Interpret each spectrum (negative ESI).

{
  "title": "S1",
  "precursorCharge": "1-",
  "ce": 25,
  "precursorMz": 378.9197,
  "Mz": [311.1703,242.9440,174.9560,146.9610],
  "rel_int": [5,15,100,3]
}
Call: Likely inorganic or metal-containing ion. Estimated probability 0.80. RT = 1049 s

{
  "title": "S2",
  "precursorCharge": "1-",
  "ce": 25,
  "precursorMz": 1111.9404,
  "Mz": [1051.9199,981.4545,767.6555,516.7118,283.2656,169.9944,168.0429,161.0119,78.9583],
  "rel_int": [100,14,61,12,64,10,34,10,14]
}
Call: Ion formula probably C65H128N2O9P-. Estimated probability 0.58. RT = 1050 s.
Peak assignments: 161.0119: C4H6N2O3P- | 168.0429: C4H11NO4P- | 283.2656: C18H35O2- | 1051.9199: C63H124N2O7P- (loss of C2H4O2)
Candidates for C64H127N2O7P [M+HCOO]-, with the chance of each: 0.25 CCCCCCCCCCCCC=CC(OC(=O)CCCCCCCCCCCCCCCCC)C(COP(=O)([O-])OCC[N+](C)(C)C)NC(=O)CCCCCCCCCCCCCCCCCCCCCCC | 0.75 not listed

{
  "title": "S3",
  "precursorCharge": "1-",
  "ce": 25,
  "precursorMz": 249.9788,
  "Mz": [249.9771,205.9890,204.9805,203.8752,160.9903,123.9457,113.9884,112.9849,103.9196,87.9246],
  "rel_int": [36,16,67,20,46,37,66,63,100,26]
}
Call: Likely inorganic or metal-containing ion. Estimated probability 0.80. RT = 1050 s

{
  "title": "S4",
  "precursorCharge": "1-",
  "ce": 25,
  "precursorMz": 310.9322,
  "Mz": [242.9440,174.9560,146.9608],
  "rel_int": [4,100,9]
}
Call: Likely inorganic or metal-containing ion. Estimated probability 0.80. RT = 1050 s

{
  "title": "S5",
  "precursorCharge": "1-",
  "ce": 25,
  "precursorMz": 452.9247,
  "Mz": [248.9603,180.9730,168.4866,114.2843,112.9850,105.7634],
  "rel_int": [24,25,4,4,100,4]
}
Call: Likely inorganic or metal-containing ion. Estimated probability 0.80. RT = 1050 s

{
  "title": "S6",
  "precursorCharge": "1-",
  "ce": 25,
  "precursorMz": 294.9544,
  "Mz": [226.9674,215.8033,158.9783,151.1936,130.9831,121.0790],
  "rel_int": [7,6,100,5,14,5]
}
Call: Likely inorganic or metal-containing ion. Estimated probability 0.80. RT = 1051 s

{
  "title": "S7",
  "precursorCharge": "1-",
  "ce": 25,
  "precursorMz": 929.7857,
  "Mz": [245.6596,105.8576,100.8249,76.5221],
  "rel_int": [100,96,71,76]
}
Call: Ion formula probably C58H105O8-. This scan alone may not settle the call. Some main peaks are unassigned, so the spectrum may be mixed. RT = 1052 s

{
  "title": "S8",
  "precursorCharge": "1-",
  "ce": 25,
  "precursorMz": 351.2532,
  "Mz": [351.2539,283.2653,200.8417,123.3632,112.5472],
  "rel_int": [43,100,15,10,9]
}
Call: Ion formula probably C19H36NaO4-. Another ion of the same compound would help confirm this. Estimated probability 0.90. RT = 1052 s.
Peak assignments: 283.2653: C18H35O2- (loss of CHNaO2) | 351.2539: C19H36NaO4- precursor

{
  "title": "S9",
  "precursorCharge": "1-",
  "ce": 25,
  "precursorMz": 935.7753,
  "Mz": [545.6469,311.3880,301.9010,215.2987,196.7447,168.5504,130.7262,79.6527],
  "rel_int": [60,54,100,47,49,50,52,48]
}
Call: Ion formula probably C60H103O7-. Some main peaks are unassigned, so the spectrum may be mixed. RT = 1053 s

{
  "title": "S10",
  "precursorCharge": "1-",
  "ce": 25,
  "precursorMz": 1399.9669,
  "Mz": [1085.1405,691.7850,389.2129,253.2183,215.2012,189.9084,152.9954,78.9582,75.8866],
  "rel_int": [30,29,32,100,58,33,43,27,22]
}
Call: Ion formula probably C77H141O17P2-. This scan alone may not settle the call. RT = 1054 s

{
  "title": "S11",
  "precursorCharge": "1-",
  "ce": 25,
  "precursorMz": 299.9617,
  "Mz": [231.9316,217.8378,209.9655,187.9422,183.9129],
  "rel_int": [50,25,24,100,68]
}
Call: Likely inorganic or metal-containing ion. Estimated probability 0.80. The spectrum may be mixed. RT = 1054 s

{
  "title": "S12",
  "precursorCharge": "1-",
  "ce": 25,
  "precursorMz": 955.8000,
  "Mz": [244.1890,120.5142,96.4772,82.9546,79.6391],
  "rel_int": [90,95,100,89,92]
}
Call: Composition C60H107O8-; not identified further. This scan alone may not settle the call. Some main peaks are unassigned, so the spectrum may be mixed. RT = 1055 s

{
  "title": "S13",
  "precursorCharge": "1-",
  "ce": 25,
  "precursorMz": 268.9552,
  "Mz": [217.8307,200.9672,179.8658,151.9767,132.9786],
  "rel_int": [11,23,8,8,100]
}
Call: Likely inorganic or metal-containing ion. Estimated probability 0.65. RT = 1055 s

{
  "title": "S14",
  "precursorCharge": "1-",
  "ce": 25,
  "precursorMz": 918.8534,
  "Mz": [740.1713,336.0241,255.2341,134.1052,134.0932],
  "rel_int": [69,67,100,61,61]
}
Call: Ion formula probably C58H112NO6-. Some main peaks are unassigned, so the spectrum may be mixed. RT = 1056 s

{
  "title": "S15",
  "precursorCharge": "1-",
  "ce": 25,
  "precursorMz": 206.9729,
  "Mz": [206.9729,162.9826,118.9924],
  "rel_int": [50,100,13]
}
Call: Likely inorganic or metal-containing ion. This scan alone may not settle the call. Estimated probability 0.78. RT = 1057 s

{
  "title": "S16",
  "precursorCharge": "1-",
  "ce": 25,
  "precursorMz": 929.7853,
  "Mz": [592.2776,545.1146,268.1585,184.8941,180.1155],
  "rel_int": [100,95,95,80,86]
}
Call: Composition C58H105O8-; not identified further. Some main peaks are unassigned, so the spectrum may be mixed. RT = 1058 s

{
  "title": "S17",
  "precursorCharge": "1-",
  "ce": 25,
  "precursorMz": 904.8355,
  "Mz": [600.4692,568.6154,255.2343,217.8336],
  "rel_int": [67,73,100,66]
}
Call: Ion formula probably C57H110NO6-. This scan alone may not settle the call. The spectrum may be mixed. RT = 1059 s

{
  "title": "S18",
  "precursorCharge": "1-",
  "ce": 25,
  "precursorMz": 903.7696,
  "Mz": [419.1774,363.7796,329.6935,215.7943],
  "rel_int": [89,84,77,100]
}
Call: Ion formula probably C56H103O8-. Some main peaks are unassigned, so the spectrum may be mixed. RT = 1059 s

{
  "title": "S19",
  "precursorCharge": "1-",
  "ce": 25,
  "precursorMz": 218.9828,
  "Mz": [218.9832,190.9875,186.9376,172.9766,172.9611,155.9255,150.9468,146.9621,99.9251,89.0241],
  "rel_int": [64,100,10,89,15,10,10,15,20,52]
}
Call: Likely inorganic or metal-containing ion. Estimated probability 0.80. RT = 1059 s

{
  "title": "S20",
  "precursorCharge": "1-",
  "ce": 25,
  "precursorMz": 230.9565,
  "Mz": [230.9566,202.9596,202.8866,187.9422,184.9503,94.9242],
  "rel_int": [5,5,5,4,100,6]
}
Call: Likely inorganic or metal-containing ion. Estimated probability 0.80. RT = 1060 s

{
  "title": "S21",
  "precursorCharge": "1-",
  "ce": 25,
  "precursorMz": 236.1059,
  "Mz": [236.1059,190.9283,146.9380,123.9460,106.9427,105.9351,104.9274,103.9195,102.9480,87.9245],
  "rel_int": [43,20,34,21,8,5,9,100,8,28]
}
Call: Likely inorganic or metal-containing ion. Estimated probability 0.80. The spectrum may be mixed. RT = 1060 s

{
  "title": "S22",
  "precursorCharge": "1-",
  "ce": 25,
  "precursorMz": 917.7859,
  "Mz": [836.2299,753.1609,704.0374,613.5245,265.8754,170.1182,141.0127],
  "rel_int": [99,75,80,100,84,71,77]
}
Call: Ion formula probably C57H105O8-. Some main peaks are unassigned, so the spectrum may be mixed. RT = 1061 s

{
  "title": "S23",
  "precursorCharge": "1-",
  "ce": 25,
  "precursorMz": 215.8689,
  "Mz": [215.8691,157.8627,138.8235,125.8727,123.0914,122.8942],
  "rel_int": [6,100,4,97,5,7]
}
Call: Likely inorganic or metal-containing ion. Estimated probability 0.80. RT = 1061 s

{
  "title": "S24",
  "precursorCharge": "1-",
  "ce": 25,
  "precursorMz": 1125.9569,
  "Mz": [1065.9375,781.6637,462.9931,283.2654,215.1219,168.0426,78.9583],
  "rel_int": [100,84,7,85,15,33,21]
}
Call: Tentatively CCCCCCCCCCCCCC=CC(OC(=O)CCCCCCCCCCCCCCCCC)C(COP(=O)([O-])OCC[N+](C)(C)C)NC(=O)CCCCCCCCCCCCCCCCCCCCCCC or a related isomer (C65H129N2O7P, [M+HCOO]-). Estimated probability 0.51. RT = 1062 s.
Peak assignments: 168.0426: C8H8O4-• | 283.2654: C18H35O2- | 781.6637: C46H90N2O5P- | 1065.9375: C64H126N2O7P- (loss of C2H4O2)
Candidates for C65H129N2O7P [M+HCOO]-, with the chance of each: 0.16 CCCCCCCCCCCCCC=CC(OC(=O)CCCCCCCCCCCCCCCCC)C(COP(=O)([O-])OCC[N+](C)(C)C)NC(=O)CCCCCCCCCCCCCCCCCCCCCCC | 0.07 CCCCCCCCCCCC=CC(OC(=O)CCCCCCCCCCCCCCCCC)C(COP(=O)([O-])OCC[N+](C)(C)C)NC(=O)CCCCCCCCCCCCCCCCCCCCCCCCC | 0.77 not listed

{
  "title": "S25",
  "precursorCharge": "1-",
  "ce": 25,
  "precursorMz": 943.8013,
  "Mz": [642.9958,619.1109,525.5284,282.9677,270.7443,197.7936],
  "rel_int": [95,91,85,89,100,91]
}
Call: Composition C59H107O8-; not identified further. Some main peaks are unassigned, so the spectrum may be mixed. RT = 1062 s

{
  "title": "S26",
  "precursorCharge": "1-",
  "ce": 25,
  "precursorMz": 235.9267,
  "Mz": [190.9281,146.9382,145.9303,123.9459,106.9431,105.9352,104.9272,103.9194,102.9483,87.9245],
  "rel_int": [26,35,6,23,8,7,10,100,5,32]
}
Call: Likely inorganic or metal-containing ion. Estimated probability 0.80. RT = 1064 s

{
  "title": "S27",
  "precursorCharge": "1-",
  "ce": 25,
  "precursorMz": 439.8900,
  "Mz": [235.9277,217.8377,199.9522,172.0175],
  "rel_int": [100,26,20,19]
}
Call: Likely inorganic or metal-containing ion. Estimated probability 0.65. RT = 1065 s

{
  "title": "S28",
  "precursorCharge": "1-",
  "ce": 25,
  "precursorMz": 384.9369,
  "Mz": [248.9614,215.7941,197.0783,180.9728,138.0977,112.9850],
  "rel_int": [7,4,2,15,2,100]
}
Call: Probably not a sample metabolite as such: salt cluster ion, C6O6F9Na2-. Estimated probability 0.96. RT = 1065 s

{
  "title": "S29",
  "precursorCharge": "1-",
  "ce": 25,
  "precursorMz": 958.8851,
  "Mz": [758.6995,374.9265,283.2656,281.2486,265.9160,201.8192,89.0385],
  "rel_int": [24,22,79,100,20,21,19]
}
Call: Ion formula probably C61H116NO6-. Estimated probability 0.65. RT = 1066 s.
Peak assignments: 281.2486: C18H33O2- | 283.2656: C18H35O2-

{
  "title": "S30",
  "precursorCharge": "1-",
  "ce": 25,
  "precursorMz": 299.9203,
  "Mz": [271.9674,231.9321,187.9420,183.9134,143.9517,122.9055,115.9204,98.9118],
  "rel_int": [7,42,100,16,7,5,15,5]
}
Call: Likely inorganic or metal-containing ion. Estimated probability 0.80. RT = 1066 s

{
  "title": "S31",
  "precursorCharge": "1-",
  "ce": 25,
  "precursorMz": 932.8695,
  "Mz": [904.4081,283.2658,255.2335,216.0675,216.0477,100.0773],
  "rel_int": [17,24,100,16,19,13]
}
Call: Ion formula probably C59H114NO6-. Estimated probability 0.51. RT = 1066 s.
Peak assignments: 100.0773: C5H10NO- | 255.2335: C16H31O2- | 283.2658: C18H35O2-

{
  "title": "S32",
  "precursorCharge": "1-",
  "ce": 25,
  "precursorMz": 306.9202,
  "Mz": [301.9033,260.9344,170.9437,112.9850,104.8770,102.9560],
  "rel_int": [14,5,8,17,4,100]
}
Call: Likely inorganic or metal-containing ion. This scan alone may not settle the call. Estimated probability 0.78. RT = 1067 s

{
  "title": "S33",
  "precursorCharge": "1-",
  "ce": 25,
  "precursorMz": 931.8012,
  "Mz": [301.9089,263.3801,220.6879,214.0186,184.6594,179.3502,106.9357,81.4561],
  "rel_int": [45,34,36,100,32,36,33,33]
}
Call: Ion formula probably C58H107O8-. Some main peaks are unassigned, so the spectrum may be mixed. RT = 1068 s

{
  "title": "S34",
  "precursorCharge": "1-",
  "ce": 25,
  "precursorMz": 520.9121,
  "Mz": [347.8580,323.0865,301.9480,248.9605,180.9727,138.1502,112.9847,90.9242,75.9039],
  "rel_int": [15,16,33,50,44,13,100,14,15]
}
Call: Likely inorganic or metal-containing ion. Estimated probability 0.80. RT = 1068 s

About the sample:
Species: Homo sapiens
Mass spectrometer: ABI Sciex 6600 TripleTOF
Strain: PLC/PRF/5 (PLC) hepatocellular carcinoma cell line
Material: Cultured cells
Genotype: wild type
Sample: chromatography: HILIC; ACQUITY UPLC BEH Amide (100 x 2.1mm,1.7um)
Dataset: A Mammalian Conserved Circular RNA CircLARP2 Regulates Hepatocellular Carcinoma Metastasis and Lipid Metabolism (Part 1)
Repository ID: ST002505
